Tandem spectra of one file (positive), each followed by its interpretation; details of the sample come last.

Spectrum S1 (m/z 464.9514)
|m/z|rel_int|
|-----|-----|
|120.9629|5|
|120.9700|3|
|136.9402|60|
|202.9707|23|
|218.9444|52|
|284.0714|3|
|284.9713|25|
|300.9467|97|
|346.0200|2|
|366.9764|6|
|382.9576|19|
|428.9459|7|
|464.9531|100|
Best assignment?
Likely inorganic or metal-containing ion. Confidence 0.80. RT 0.4 min.

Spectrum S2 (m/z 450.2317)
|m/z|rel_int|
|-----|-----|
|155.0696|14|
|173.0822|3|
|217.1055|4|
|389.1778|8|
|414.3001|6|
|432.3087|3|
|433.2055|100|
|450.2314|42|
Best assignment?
[M+NH4]+ of C20H32O10, probably 1,4,7,14,17,20-hexaoxacyclohexacosane-8,13,21,26-tetrone, O=C1CCCCC(=O)OCCOCCOC(=O)CCCCC(=O)OCCOCCO1. Likely class: Carboxylic acids and derivatives. Confidence 0.74. RT 0.4 min.
Structure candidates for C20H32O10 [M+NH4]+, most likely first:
  1,4,7,14,17,20-hexaoxacyclohexacosane-8,13,21,26-tetrone, O=C1CCCCC(=O)OCCOCCOC(=O)CCCCC(=O)OCCOCCO1 (74%)
  other (26%)
Peak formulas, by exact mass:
  m/z 450.2314 precursor
  m/z 433.2055 C20H33O10+ loss of NH3
  m/z 389.1778 C18H29O9+ loss of C2H7NO
  m/z 155.0696 C8H11O3+

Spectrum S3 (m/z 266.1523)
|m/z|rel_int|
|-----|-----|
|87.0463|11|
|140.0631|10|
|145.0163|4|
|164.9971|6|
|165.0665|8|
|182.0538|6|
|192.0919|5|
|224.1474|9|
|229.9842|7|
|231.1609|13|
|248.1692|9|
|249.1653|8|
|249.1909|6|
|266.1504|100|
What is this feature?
Unassigned. RT 0.5 min.

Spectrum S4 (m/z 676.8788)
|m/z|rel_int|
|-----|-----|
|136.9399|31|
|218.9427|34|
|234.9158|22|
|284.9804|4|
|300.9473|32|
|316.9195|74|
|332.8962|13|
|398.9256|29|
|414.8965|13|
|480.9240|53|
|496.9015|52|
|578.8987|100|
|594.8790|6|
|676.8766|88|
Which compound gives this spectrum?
Likely inorganic or metal-containing ion. Confidence 0.80. RT 0.4 min.

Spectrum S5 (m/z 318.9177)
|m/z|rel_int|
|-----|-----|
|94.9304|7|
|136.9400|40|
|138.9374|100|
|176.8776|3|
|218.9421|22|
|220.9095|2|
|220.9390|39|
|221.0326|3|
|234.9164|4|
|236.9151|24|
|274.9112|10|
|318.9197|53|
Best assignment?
Likely inorganic or metal-containing ion. Confidence 0.80. RT 0.4 min.

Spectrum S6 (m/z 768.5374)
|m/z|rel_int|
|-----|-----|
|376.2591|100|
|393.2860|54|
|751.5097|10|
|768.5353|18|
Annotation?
[2M+NH4]+ of C21H33N3O3; best candidate, uncertain: CC(C)(C)C(=O)Nc1cc(NC(=O)C(C)(C)C)cc(NC(=O)C(C)(C)C)c1. Likely class: Benzene and substituted derivatives. Another ion of the same compound would help confirm this. Confidence 0.51. RT 0.5 min.
Peak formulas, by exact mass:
  m/z 768.5353 precursor
  m/z 751.5097 C42H67N6O6+ loss of NH3
  m/z 393.2860 C21H37N4O3+
  m/z 376.2591 C21H34N3O3+

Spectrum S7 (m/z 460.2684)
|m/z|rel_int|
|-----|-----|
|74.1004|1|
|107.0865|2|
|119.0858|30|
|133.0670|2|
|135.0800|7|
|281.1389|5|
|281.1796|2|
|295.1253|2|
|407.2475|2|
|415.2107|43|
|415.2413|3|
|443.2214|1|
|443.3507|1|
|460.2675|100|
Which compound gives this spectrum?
Ion formula probably C26H38NO6+. Confidence 0.59. RT 0.6 min.
Peak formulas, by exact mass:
  m/z 460.2675 precursor
  m/z 415.2107 C24H31O6+ loss of C2H7N
  m/z 281.1389 C15H21O5+ loss of C11H17NO
  m/z 135.0800 C9H11O+
  m/z 119.0858 C9H11+
  m/z 107.0865 C8H11+

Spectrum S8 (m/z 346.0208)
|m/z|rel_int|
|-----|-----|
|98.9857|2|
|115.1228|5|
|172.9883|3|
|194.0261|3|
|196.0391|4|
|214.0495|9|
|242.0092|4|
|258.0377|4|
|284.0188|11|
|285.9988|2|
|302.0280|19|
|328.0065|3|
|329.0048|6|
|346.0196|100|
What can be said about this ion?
Mass differences fit C2H4O2 to 285.9988. Small ions: 115.1228 C6H15N2+. RT 0.5 min.

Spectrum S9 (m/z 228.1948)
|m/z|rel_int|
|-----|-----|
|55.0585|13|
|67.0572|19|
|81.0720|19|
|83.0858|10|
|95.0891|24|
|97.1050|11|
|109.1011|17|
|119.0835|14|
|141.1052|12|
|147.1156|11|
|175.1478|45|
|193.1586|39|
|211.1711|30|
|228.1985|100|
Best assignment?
Mass differences fit H2O + NH3 to 193.1586. Small ions: 109.1011 C8H13+, 83.0858 C6H11+. RT 0.6 min.

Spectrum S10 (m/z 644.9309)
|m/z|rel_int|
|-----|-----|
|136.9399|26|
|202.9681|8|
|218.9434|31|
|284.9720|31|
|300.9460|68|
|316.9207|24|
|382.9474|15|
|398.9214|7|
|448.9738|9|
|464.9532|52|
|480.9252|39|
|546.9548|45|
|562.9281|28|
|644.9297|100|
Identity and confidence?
Likely inorganic or metal-containing ion. Confidence 0.80. RT 0.4 min.

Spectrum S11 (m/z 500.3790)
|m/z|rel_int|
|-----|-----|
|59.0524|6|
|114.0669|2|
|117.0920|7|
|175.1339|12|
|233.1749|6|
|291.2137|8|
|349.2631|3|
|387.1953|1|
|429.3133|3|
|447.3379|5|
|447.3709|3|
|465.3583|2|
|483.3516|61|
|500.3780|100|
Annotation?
[M+NH4]+ of C24H50O9; a weak lead is PPG (8), CC(O)COC(C)COC(C)COC(C)COC(C)COC(C)COC(C)COC(C)CO or something close to it. Likely class: Organooxygen compounds. Confidence 0.67. RT 0.5 min.
Structure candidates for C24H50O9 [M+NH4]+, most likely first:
  PPG (8), CC(O)COC(C)COC(C)COC(C)COC(C)COC(C)COC(C)COC(C)CO (19%)
  CC(O)COC(C)COC(C)COC(C)COCC(C)OCC(C)OCC(C)OCC(C)O (7%)
  OCCCOCCCOCCCOCCCOCCCOCCCOCCCOCCCO (6%)
  other (68%)
Peak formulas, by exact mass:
  m/z 500.3780 precursor
  m/z 483.3516 C24H51O9+ loss of NH3
  m/z 233.1749 C12H25O4+
  m/z 175.1339 C9H19O3+
  m/z 117.0920 C6H13O2+

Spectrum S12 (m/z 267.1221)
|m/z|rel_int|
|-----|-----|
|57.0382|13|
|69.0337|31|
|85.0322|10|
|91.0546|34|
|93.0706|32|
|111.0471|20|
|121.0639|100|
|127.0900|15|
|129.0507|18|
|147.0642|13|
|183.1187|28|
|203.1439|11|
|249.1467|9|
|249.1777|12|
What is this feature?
Mass differences fit C6H10O4 to 121.0639. Tentative formulas, best first: C14H19O5+ 0.68. The first would be C14H18O5 as [M+H]+. Assuming C14H19O5+: peaks explained: 147.0642 C6H11O4+, 121.0639 C8H9O+, 93.0706 C7H9+, 91.0546 C7H7+, 69.0337 C4H5O+. RT 0.6 min.

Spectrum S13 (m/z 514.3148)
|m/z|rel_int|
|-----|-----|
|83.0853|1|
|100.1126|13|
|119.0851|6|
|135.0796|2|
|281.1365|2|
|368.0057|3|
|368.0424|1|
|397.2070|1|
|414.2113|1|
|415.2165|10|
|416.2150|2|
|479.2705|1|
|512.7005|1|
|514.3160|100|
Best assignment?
Small ions: 119.0851 C9H11+, 100.1126 C6H14N+, 83.0853 C6H11+. Tentative formulas, best first: C30H44NO6+ 0.31. RT 0.6 min.

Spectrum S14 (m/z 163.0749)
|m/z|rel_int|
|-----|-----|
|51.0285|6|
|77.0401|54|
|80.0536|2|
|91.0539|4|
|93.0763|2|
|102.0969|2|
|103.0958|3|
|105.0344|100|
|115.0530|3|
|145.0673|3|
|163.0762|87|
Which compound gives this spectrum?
Ion formula probably C10H11O2+. Possibly formed in the source. Confidence 0.90. RT 0.5 min.
Peak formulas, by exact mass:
  m/z 163.0762 precursor
  m/z 105.0344 C7H5O+ loss of C3H6O
  m/z 91.0539 C7H7+ loss of C3H4O2

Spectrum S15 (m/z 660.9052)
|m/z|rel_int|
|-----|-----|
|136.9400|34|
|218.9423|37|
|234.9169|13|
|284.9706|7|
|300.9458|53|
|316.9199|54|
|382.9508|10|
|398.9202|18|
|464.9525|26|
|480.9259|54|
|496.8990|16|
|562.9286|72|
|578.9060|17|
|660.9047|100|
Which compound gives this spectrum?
Likely inorganic or metal-containing ion. Confidence 0.80. RT 0.4 min.

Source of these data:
Source: Homo sapiens
Study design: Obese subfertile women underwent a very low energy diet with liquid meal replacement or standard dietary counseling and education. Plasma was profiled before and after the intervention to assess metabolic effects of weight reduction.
Material: plasma
Dataset: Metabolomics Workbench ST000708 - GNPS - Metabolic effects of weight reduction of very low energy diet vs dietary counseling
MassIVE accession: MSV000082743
